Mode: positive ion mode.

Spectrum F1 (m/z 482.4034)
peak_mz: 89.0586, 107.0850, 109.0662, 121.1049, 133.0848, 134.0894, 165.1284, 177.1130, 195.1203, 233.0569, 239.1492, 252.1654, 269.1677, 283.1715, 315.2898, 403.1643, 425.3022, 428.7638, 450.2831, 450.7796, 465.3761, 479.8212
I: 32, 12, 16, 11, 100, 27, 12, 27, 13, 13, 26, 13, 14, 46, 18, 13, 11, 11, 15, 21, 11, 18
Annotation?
Losses from the precursor: NH3 to 465.3761. Composition C25H56NO7+; not identified further. This scan alone may not settle the call. Much of the strong signal is not assigned to this ion. It comes off at 447 s.

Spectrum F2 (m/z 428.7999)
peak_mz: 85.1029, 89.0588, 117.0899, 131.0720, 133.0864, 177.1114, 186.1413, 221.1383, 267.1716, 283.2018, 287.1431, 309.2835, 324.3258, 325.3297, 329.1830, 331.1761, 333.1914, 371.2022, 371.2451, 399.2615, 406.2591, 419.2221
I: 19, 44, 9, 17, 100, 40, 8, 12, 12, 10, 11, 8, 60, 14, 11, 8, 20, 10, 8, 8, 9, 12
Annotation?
Low-mass fragments fit 133.0864 C6H13O3+, 89.0588 C4H9O2+. Possible markers: 133.0864 (polyethylene glycol unit), 89.0588 (polyethylene glycol unit). It comes off at 447 s.

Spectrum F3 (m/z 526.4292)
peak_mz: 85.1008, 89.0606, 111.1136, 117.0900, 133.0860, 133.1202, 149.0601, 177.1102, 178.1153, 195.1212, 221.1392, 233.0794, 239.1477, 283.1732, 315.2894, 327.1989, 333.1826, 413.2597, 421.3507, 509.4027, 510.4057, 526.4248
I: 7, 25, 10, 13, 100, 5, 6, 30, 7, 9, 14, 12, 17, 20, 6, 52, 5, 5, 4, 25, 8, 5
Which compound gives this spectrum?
Losses from the precursor: NH3 to 509.4027. Assigned ions: 509.4027 C27H57O8+, 327.1989 C14H31O8+, 283.1732 C12H27O7+, 239.1477 C10H23O6+, 195.1212 C8H19O5+, 117.0900 C6H13O2+. Best ion formula, uncertain: C27H60NO8+. It comes off at 448 s.

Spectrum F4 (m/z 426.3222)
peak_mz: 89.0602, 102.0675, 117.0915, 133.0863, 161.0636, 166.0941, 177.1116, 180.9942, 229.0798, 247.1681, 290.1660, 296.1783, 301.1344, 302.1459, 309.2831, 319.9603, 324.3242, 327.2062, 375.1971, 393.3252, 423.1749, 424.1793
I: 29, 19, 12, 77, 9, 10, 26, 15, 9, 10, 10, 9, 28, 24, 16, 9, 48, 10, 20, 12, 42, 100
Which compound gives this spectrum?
Low-mass fragments fit 133.0863 C6H13O3+, 117.0915 C6H13O2+, 89.0602 C4H9O2+. Possible markers: 133.0863 (polyethylene glycol unit), 89.0602 (polyethylene glycol unit). It comes off at 448 s.

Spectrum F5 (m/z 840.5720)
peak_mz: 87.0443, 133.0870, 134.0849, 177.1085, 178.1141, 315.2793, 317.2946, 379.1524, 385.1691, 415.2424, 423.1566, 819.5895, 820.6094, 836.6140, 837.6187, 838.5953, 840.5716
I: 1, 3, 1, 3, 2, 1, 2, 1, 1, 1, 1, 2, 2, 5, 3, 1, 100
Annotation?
Best ion formula, uncertain: C46H83NO10P+. This scan alone may not settle the call. It comes off at 448 s.

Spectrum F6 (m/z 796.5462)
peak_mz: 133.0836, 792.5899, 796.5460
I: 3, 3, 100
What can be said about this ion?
Best ion formula, uncertain: C44H79NO9P+. This scan alone may not settle the call. It comes off at 448 s.

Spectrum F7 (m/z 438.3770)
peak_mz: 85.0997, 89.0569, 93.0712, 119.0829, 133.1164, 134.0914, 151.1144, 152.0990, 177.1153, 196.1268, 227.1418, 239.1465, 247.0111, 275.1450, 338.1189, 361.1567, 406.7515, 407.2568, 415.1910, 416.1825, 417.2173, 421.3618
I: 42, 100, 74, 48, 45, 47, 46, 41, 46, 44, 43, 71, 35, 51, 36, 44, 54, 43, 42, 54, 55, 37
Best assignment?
Best ion formula, uncertain: C23H52NO6+. This scan alone may not settle the call. Much of the strong signal is not assigned to this ion. It comes off at 450 s.

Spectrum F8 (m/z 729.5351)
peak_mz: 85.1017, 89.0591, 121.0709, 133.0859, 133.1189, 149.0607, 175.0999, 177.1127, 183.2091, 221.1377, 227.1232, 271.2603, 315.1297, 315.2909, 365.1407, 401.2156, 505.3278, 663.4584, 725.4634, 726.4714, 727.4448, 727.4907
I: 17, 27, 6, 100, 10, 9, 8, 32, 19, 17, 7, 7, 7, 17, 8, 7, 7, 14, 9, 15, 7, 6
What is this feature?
Assigned ions: 133.0859 C6H13O3+, 89.0591 C4H9O2+, 85.1017 C6H13+. Likely formula C37H76O13 ([M+H]+, ion C37H77O13+). It comes off at 451 s.
Possible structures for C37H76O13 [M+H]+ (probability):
CCCCCCCCCCCCCOCCOCCOCCOCCOCCOCCOCCOCCOCCOCCOCCOCCO 14%
CC(C)CCCCCCCCCCOCCOCCOCCOCCOCCOCCOCCOCCOCCOCCOCCOCCO 4%
none of these 82%

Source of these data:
Organism or sample type: Homo sapiens
Instrument: maXis
Study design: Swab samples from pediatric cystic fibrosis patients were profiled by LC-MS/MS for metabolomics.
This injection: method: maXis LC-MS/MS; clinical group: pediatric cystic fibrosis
Dataset: Pediatric CF samples
